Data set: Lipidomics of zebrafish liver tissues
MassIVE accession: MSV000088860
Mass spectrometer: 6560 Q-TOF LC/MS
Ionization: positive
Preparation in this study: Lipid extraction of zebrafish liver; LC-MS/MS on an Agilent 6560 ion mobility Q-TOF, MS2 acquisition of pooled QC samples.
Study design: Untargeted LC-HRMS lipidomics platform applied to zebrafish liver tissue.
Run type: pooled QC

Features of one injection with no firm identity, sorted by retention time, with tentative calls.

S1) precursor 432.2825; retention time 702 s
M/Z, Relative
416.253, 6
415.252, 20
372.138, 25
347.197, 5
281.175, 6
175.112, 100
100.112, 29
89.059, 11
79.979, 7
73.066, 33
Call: Neutral losses: NH3 to 415.252. Fragments with one fitting formula: 100.112 C6H14N+, 89.059 C4H9O2+, 73.066 C4H9O+. Ranked ion formulas (unconfirmed): C22H42NO5S+ (72% of fragment height).

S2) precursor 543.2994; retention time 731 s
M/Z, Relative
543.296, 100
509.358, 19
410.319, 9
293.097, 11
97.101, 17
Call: Best ion formula, uncertain: C29H44NaO8+. This ion alone may not settle the call.

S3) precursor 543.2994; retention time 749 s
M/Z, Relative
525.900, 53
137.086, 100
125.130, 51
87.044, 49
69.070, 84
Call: Best ion formula, uncertain: C29H44NaO8+. This ion alone may not settle the call.
